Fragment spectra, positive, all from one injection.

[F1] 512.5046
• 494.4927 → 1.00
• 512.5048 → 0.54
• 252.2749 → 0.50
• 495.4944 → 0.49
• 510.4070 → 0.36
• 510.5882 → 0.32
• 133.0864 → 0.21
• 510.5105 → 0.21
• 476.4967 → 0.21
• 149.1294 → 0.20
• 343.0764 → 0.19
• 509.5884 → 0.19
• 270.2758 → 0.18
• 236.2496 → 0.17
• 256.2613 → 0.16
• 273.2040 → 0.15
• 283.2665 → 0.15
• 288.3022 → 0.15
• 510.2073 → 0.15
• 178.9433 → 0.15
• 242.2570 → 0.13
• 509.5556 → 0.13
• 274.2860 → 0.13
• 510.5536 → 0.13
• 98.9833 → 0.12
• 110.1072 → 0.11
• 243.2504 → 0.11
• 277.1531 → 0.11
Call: Best ion formula, uncertain: C32H66NO3+. Some main peaks are unassigned, so the spectrum may be mixed. RT = 9.5 min

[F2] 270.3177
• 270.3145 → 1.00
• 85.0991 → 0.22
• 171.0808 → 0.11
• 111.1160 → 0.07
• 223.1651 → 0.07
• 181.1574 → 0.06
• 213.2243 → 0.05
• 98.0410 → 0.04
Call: Ion formula C18H40N+; adduct and structure open. This scan alone may not settle the call. RT = 9.5 min

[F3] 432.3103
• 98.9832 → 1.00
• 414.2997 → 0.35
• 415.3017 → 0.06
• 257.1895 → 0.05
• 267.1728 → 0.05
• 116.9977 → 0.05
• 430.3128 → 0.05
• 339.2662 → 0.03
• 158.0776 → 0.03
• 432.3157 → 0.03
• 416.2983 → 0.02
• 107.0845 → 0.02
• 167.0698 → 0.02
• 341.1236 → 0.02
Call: Best ion formula, uncertain: C26H42NO4+. This scan alone may not settle the call. Some main peaks are unassigned, so the spectrum may be mixed. RT = 9.5 min

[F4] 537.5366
• 282.2800 → 1.00 [C18H36NO+]
• 537.5356 → 0.70 [precursor]
• 299.3059 → 0.20 [C18H39N2O+]
• 87.0452 → 0.16
• 262.2514 → 0.14 [C18H32N+]
• 535.3197 → 0.14
• 261.1663 → 0.10
• 100.0813 → 0.10
• 163.0579 → 0.09
• 387.3005 → 0.09
• 256.2613 → 0.09 [C16H34NO+]
• 534.5588 → 0.09
• 281.2951 → 0.08 [C18H37N2+]
• 155.0685 → 0.08
• 519.4823 → 0.08
• 237.1665 → 0.08
• 285.3025 → 0.08
• 285.0114 → 0.07
• 435.8084 → 0.07
• 98.9800 → 0.07
• 201.1624 → 0.07 [C15H21+]
• 518.4911 → 0.07
• 147.0677 → 0.07
• 254.2515 → 0.07
• 194.1214 → 0.06
• 263.2584 → 0.06
• 199.9068 → 0.06
• 225.0266 → 0.06
Call: C34H69N2O2+; most likely C34H68N2O2 as [M+H]+. No structure assigned. Likely class: Fatty Acyls. (p = 0.74). RT = 9.5 min.
Possible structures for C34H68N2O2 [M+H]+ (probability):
N-[2-(hexadecanoylamino)ethyl]hexadecanamide, CCCCCCCCCCCCCCCC(=O)NCCNC(=O)CCCCCCCCCCCCCCC, p=0.39
2-hexyl-N-[2-(2-hexyldecanoylamino)ethyl]decanamide, CCCCCCCCC(CCCCCC)C(=O)NCCNC(=O)C(CCCCCC)CCCCCCCC, p=0.05
something else, p=0.56

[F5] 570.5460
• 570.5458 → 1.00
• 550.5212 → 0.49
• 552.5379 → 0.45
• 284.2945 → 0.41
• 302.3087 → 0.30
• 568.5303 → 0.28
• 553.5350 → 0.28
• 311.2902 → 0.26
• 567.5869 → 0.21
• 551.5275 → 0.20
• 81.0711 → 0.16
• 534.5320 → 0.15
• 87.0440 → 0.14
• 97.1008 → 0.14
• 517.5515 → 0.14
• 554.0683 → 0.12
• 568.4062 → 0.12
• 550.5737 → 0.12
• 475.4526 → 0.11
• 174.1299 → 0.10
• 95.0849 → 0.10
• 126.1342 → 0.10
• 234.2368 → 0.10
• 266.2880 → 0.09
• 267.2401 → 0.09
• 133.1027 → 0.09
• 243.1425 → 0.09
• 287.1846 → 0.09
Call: Best ion formula, uncertain: C35H72NO4+. RT = 9.6 min

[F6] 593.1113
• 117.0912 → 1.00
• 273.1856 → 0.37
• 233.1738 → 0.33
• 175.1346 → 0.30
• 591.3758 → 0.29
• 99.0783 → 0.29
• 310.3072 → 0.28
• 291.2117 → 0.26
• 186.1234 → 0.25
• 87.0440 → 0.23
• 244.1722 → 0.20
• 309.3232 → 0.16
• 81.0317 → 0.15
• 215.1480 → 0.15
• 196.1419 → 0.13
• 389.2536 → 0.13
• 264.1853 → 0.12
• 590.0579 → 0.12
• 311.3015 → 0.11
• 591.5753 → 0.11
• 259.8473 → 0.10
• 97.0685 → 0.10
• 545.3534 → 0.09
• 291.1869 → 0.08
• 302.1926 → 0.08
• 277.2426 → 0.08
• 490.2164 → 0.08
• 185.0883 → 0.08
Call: By mass alone: 87.0440 C4H7O2+. RT = 9.3 min

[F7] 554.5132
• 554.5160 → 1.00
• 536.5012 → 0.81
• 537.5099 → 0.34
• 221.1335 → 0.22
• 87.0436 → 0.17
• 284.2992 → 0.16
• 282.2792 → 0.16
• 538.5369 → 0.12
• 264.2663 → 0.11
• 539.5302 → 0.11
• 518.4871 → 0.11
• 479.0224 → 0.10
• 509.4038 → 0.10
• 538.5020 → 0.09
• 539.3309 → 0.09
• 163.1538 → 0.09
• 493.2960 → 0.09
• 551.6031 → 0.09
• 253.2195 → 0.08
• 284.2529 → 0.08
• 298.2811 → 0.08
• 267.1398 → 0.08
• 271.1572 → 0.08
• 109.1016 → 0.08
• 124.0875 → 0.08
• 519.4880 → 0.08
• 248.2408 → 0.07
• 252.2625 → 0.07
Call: C34H68NO4+; most likely C34H67NO4 as [M+H]+. No structure assigned. RT = 9.3 min

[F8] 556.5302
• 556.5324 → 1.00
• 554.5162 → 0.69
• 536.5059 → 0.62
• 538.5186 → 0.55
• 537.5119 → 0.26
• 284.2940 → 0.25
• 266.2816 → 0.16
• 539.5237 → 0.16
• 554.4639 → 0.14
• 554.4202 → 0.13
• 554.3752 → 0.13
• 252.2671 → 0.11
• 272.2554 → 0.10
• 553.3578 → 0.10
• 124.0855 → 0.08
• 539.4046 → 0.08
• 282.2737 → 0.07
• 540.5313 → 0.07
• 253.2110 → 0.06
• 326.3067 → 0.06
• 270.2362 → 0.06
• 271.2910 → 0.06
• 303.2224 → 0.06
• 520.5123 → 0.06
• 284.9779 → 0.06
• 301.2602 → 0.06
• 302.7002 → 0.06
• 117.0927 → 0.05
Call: Ion formula C34H70NO4+; adduct and structure open. RT = 9.4 min

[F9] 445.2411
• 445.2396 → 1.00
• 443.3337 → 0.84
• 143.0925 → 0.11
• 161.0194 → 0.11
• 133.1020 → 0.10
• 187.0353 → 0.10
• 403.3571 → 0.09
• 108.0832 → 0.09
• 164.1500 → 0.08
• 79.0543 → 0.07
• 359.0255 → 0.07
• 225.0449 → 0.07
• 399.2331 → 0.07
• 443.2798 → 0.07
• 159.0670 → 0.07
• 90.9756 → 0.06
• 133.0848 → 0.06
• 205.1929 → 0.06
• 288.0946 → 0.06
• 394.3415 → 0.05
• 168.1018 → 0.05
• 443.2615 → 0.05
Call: By mass alone: 133.1020 C10H13+, 79.0543 C6H7+. RT = 9.3 min

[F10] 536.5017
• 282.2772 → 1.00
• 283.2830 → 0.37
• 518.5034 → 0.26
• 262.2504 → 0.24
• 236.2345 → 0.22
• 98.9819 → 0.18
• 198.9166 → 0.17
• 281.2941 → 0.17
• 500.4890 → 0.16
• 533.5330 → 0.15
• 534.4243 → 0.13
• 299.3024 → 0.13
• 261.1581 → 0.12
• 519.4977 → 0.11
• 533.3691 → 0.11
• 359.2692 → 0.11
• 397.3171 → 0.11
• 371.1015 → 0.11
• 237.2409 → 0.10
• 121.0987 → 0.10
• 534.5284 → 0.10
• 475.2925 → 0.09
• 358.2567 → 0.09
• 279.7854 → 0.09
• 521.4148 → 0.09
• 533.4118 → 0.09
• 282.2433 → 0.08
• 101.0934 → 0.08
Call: Best ion formula, uncertain: C34H66NO3+. Some main peaks are unassigned, so the spectrum may be mixed. RT = 9.4 min

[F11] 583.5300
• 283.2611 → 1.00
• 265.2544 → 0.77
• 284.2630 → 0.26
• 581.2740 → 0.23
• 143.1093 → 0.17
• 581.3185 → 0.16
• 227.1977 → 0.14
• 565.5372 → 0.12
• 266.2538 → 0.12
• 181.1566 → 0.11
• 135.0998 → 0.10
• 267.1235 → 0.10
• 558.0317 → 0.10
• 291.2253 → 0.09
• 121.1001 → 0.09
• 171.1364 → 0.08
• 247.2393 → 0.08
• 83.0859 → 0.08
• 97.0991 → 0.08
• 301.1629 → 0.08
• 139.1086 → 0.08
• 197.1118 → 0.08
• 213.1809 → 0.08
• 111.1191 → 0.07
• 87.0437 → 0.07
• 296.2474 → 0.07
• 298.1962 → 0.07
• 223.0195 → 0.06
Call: Best ion formula, uncertain: C36H71O5+. This scan alone may not settle the call. RT = 9.5 min

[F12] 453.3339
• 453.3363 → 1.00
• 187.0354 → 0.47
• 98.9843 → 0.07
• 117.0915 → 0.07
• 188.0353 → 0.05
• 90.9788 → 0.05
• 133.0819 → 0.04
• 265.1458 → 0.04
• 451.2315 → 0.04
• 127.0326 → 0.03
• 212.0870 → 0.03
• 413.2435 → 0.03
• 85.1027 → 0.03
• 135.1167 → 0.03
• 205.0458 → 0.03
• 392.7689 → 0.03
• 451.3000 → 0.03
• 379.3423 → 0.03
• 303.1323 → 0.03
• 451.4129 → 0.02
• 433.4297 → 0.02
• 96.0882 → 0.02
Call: Best ion formula, uncertain: C30H45O3+. This scan alone may not settle the call. RT = 9.2 min

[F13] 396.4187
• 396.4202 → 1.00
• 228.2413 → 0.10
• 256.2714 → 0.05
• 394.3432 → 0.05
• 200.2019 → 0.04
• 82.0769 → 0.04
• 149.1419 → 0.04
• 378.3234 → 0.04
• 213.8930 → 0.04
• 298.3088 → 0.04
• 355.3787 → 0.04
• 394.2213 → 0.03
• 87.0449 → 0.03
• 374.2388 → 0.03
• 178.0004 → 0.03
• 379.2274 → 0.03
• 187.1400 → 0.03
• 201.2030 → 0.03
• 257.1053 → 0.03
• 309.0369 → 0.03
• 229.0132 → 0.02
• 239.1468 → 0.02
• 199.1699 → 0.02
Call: Best ion formula, uncertain: C26H54NO+. This scan alone may not settle the call. RT = 9.4 min

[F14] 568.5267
• 282.2781 → 1.00 [C18H36NO+]
• 565.5672 → 0.58
• 310.3089 → 0.54 [C20H40NO+]
• 311.3075 → 0.33
• 550.5159 → 0.31 [C35H68NO3+]
• 568.5292 → 0.30 [precursor]
• 566.5692 → 0.25
• 283.2809 → 0.24
• 227.2012 → 0.19 [C14H27O2+]
• 309.3235 → 0.16
• 266.2876 → 0.14
• 533.5047 → 0.12
• 327.3380 → 0.11
• 550.4619 → 0.09
• 284.2620 → 0.09
• 281.2910 → 0.09
• 299.3000 → 0.08
• 284.2905 → 0.08
• 87.0424 → 0.08
• 551.5154 → 0.07
• 565.3227 → 0.07
• 95.0874 → 0.07
• 313.2958 → 0.07
• 539.5003 → 0.07 [C34H67O4+]
• 565.1399 → 0.07
• 475.4287 → 0.06
• 302.3118 → 0.06
• 328.3390 → 0.05
Call: Best ion formula, uncertain: C35H70NO4+. (p = 0.73). RT = 9.5 min

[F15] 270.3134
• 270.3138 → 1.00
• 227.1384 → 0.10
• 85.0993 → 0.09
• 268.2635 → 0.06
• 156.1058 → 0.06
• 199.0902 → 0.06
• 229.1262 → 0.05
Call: Best ion formula, uncertain: C18H40N+. This scan alone may not settle the call. RT = 9.4 min

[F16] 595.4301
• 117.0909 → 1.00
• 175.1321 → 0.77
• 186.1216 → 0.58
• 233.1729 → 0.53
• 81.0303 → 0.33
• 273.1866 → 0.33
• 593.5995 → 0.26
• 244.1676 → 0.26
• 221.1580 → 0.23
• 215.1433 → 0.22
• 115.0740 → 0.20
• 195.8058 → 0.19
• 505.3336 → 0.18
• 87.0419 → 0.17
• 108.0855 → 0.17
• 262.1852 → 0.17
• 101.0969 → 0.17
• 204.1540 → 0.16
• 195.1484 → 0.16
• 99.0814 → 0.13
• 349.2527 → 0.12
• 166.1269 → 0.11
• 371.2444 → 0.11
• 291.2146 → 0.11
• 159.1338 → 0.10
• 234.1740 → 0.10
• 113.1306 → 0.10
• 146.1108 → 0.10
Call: By mass alone: 101.0969 C6H13O+, 99.0814 C6H11O+. RT = 9.2 min

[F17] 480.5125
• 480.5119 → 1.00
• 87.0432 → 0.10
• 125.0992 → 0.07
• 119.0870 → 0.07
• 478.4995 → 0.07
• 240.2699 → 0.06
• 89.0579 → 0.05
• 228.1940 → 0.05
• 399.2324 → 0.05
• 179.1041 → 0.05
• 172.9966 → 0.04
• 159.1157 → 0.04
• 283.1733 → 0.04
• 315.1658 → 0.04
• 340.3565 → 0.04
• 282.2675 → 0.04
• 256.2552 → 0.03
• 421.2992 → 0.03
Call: Best ion formula, uncertain: C32H66NO+. This scan alone may not settle the call. RT = 9.5 min

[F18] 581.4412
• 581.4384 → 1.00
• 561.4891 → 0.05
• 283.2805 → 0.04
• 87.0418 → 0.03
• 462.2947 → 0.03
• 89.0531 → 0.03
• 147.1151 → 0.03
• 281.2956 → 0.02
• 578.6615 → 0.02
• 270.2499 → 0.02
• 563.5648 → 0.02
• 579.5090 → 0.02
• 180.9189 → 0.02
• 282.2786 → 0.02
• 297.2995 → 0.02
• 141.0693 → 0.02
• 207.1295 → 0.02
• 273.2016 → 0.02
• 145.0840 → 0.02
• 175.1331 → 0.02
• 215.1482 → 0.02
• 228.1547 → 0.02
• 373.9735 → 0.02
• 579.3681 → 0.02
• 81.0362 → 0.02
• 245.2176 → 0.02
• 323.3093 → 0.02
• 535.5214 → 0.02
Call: Best ion formula, uncertain: C32H62NaO7+. Another ion of the same compound would help confirm this. RT = 9.2 min

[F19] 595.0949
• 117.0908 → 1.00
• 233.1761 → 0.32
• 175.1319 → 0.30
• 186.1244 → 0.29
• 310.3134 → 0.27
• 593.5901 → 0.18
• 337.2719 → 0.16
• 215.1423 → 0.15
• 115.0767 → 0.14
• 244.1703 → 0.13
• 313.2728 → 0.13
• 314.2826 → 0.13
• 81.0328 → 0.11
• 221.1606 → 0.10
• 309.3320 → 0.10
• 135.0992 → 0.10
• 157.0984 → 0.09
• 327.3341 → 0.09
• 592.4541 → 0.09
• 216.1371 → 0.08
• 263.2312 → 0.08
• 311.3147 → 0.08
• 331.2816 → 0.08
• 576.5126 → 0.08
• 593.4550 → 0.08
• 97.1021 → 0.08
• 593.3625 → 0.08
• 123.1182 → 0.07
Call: By mass alone: 97.1021 C7H13+. RT = 9.1 min

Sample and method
Organism or sample type: Homo sapiens
MS platform: maXis impact HD
Method: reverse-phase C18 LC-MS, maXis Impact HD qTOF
Extract: 90% ethanol-water
Material: stool (fecal swab)
Title: American Gut Phase 1 - Metabolomics
